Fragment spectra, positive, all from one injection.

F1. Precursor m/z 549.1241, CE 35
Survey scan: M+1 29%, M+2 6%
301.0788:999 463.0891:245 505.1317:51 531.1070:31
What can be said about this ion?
Tentative composition C25H25O14+. A better scan would help confirm this. Eluted at 3064 s.

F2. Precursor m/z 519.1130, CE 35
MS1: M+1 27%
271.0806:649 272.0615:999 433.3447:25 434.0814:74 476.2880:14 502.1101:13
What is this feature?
Formula candidates: C22H24NaO13+ (score 0.18, explains 89%). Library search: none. Eluted at 3064 s.

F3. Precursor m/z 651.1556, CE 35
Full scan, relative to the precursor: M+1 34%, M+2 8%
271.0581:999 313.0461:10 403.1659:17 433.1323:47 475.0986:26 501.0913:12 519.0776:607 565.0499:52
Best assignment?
Ion formula C29H31O17+; adduct and structure open. A better scan would help confirm this. Eluted at 3064 s.

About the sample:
Listed for the study as a whole: Petroselinum crispum, blank sample
Instrument: LTQ-FT (Thermo Fisher Scientific)
Sample: cultivar: Paramount; organism: Petroselinum crispum; tissue: shoot; treatment: greenhouse grown, 34S labeled
Title: LC-MS analysis of parsley
Accession: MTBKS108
